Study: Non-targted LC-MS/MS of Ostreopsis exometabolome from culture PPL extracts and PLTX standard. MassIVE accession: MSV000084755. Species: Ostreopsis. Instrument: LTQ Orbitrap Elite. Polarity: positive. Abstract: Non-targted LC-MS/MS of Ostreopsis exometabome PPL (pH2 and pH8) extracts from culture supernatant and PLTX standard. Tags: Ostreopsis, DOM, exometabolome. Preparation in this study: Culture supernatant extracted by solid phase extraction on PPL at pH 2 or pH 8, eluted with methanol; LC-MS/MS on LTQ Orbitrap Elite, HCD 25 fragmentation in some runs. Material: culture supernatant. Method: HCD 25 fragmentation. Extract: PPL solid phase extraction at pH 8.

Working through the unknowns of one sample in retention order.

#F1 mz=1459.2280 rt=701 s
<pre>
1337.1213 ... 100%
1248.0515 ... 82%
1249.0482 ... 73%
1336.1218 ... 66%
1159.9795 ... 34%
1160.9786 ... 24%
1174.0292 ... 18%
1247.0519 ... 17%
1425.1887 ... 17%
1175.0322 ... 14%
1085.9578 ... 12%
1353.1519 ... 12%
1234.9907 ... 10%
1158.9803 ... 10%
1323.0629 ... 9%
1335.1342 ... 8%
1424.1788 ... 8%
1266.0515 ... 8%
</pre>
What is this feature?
Reads as siloxane background ion. A better scan would help confirm this. (p = 0.93)

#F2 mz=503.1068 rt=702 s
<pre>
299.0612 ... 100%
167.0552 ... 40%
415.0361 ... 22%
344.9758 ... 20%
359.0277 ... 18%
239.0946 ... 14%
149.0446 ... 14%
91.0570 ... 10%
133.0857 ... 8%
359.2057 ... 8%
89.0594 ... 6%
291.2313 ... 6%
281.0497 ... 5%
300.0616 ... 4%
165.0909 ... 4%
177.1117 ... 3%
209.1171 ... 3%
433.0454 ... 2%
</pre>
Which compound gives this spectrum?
Reads as siloxane background ion. (p = 0.95)

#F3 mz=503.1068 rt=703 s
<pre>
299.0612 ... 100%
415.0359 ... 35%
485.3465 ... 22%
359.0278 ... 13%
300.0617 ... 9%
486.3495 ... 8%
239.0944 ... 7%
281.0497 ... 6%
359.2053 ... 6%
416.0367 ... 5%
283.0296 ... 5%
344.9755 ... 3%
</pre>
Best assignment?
Reads as siloxane background ion. (p = 0.95)

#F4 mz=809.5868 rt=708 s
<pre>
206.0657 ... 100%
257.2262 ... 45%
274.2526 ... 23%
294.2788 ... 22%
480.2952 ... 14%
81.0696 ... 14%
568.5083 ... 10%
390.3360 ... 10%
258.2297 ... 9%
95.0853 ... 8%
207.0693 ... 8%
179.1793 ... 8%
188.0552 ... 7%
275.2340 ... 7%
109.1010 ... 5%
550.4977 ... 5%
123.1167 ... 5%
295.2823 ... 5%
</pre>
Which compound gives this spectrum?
By mass alone: 109.1010 C8H13+, 95.0853 C7H11+, 81.0696 C6H9+.

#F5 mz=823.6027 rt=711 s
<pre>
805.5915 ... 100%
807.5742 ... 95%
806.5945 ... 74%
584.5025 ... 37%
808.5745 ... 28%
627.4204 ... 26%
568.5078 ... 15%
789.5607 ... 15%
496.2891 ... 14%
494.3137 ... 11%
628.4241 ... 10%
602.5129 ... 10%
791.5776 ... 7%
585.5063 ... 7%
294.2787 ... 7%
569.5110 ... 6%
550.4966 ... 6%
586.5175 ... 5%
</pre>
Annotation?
Tentative composition C46H83N2O10+. (p = 0.60).
Fragment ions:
- 807.5742 = C45H79N2O10+ (loss of CH4)
- 805.5915 = C46H81N2O9+ (loss of H2O)
- 791.5776 = C45H79N2O9+ (loss of CH4O)
- 789.5607 = C45H77N2O9+ (loss of CH6O)
- 627.4204 = C33H59N2O9+ (loss of C13H24O)
- 602.5129 = C38H68NO4+
- 586.5175 = C38H68NO3+
- 584.5025 = C38H66NO3+
- 568.5078 = C38H66NO2+
- 550.4966 = C38H64NO+
- 496.2891 = C26H42NO8+
- 294.2787 = C19H36NO+

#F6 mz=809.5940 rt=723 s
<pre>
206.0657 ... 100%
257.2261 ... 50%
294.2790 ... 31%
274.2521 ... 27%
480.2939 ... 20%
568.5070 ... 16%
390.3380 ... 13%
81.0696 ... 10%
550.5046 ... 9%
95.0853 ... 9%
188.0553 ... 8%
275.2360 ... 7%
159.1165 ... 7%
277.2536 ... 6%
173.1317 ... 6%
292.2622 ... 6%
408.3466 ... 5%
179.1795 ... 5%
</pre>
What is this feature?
By mass alone: 173.1317 C13H17+, 159.1165 C12H15+, 95.0853 C7H11+, 81.0696 C6H9+.
